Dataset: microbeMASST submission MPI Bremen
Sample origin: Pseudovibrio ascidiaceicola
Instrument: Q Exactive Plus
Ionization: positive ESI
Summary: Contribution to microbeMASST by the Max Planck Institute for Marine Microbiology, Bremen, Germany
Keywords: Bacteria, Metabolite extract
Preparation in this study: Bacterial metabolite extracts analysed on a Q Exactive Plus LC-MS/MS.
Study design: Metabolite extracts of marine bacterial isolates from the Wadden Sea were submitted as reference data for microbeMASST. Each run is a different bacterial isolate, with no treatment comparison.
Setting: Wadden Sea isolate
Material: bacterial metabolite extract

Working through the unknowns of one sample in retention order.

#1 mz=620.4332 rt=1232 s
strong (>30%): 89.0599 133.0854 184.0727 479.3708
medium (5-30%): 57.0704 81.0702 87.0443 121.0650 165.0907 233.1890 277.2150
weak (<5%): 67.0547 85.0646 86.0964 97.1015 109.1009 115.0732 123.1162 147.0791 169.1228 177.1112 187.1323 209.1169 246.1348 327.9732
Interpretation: Low-mass fragments fit 133.0854 C6H13O3+, 89.0599 C4H9O2+, 57.0704 C4H9+. No confident formula. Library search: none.

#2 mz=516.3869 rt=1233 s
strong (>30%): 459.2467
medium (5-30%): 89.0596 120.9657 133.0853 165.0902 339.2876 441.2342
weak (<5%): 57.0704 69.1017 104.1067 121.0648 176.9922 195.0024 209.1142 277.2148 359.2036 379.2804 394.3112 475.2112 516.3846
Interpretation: Ion formula probably C28H54NO7+. Some main peaks are unassigned, so the spectrum may be mixed.

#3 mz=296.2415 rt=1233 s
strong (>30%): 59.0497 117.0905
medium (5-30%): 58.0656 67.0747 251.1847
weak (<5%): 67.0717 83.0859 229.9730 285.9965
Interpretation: Precursor loses C2H7N to 251.1847. Ion formula probably C14H34NO5+. Estimated probability 0.71.
Chance of each structure for C14H30O5 [M+NH4]+: CCOCC(C)OCC(C)OCC(C)OCC(C)O (27%) | 2-[2-[2-(2-ethoxypropoxy)propoxy]propoxy]propan-1-ol, CCOC(C)COC(C)COC(C)COC(C)CO (8%) | CCOCCCOCCCOCCCOCCCO (in silico) (3%) | other (62%)

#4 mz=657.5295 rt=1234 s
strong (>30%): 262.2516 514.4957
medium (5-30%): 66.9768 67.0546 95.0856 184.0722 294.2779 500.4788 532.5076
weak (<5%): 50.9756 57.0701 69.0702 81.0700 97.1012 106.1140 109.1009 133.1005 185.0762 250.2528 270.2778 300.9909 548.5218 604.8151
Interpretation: Ion formula probably C37H74N2O5P+. Estimated probability 0.68.
Chance of each structure for C37H73N2O5P [M+H]+: CCCCCCCCCC=CCCC=CC(O)C(COP(=O)(O)CCN)NC(=O)CCCCCCCCCCCCCCCC (in silico) (16%) | other (84%)

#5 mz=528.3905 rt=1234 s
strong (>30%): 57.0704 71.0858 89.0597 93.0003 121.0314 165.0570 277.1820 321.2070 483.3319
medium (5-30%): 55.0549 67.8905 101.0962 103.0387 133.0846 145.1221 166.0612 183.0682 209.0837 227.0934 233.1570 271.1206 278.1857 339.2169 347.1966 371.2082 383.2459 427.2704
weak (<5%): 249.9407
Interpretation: Low-mass fragments fit 145.1221 C8H17O2+, 89.0597 C4H9O2+, 71.0858 C5H11+. No confident formula. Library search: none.

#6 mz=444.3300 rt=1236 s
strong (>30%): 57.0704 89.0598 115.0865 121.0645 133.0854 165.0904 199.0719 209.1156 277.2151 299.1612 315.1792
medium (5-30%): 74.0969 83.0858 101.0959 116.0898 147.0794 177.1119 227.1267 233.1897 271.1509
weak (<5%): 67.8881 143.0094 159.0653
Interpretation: [M+NH4]+ of C24H42O6, probably CC(C)(C)CC(C)(C)c1ccc(OCCOCCOCCOCCOCCO)cc1. Likely class: Benzene and substituted derivatives. Estimated probability 0.74.
Chance of each structure for C24H42O6 [M+NH4]+: CC(C)(C)CC(C)(C)c1ccc(OCCOCCOCCOCCOCCO)cc1 (74%) | other (26%)

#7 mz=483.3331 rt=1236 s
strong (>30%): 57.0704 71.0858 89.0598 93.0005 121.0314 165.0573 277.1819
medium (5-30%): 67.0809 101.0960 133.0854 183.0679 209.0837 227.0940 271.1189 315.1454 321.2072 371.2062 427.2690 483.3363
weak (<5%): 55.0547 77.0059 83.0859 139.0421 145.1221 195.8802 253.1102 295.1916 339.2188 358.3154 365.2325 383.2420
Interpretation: Low-mass fragments fit 89.0598 C4H9O2+, 71.0858 C5H11+, 57.0704 C4H9+. Candidate ion formulas, none certain: C24H51O7S+ (score 0.08, explains 83%). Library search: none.

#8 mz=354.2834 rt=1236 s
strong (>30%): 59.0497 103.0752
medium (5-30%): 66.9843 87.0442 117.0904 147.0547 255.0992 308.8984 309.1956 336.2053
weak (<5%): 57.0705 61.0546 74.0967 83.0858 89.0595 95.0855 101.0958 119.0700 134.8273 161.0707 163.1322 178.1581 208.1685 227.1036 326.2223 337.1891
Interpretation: Likely formula C17H36O6 ([M+NH4]+, ion C17H40NO6+). Likely class: Organooxygen compounds. Estimated probability 0.90.
Chance of each structure for C17H36O6 [M+NH4]+: CCCCOCCOCCOCOCCOCCOCCCC (32%) | other (68%)

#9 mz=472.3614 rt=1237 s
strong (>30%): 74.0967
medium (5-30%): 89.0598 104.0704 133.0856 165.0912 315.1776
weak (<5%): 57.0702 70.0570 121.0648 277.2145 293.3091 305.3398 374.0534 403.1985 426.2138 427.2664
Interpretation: Ion formula probably C26H50NO6+. Estimated probability 0.78.

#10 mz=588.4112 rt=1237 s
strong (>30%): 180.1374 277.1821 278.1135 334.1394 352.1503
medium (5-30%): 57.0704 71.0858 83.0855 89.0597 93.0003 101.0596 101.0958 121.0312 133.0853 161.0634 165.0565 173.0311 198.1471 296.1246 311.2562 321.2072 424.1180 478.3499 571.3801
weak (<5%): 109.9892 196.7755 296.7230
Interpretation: Low-mass fragments fit 101.0596 C5H9O2+, 89.0597 C4H9O2+, 57.0704 C4H9+. No confident formula. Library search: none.

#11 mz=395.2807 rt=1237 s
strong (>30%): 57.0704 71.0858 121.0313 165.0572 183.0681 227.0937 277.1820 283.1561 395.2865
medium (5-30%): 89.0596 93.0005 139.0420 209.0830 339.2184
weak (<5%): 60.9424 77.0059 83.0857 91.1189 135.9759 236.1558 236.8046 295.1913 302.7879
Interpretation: Precursor loses C4H8 to 339.2184. Low-mass fragments fit 89.0596 C4H9O2+, 71.0858 C5H11+. Candidate ion formulas, none certain: C20H43O5S+ (score 0.22, explains 84%). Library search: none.

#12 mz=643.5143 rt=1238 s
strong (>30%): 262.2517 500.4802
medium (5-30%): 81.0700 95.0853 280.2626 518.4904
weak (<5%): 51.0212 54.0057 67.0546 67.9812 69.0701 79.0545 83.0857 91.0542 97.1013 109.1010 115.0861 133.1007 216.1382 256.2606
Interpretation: [M+H]+ of C36H71N2O5P; a weak lead is CCCCCCCCCC=CCCC=CC(O)C(COP(=O)(O)CCN)NC(=O)CCCCCCCCCCCCCCC or something close to it. Likely class: Sphingolipids. Estimated probability 0.52.
Chance of each structure for C36H71N2O5P [M+H]+: CCCCCCCCCC=CCCC=CC(O)C(COP(=O)(O)CCN)NC(=O)CCCCCCCCCCCCCCC (31%) | other (69%)

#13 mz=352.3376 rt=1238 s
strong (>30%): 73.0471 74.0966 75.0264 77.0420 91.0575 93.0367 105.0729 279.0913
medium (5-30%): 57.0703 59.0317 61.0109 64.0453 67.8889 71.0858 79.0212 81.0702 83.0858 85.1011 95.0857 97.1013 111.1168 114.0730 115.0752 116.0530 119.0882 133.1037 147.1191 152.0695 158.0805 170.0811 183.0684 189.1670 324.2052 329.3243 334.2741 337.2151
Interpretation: Low-mass fragments fit 83.0858 C6H11+, 74.0966 C4H12N+, 71.0858 C5H11+. No confident formula. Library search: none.

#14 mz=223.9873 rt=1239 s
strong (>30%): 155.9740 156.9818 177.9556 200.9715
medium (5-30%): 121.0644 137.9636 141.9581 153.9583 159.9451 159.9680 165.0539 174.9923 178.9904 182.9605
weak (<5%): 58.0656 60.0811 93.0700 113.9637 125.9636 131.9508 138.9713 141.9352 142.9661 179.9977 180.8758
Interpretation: Likely inorganic or metal-containing ion. Estimated probability 0.80.

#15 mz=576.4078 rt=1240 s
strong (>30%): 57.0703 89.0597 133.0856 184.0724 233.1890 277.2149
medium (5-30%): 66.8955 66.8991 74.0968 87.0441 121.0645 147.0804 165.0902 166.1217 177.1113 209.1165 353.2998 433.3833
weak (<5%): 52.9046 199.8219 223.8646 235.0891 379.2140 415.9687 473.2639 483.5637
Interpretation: Low-mass fragments fit 133.0856 C6H13O3+, 89.0597 C4H9O2+, 57.0703 C4H9+. Candidate ion formulas, none certain: C30H58NO9+ (score 0.68, explains 82%). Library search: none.
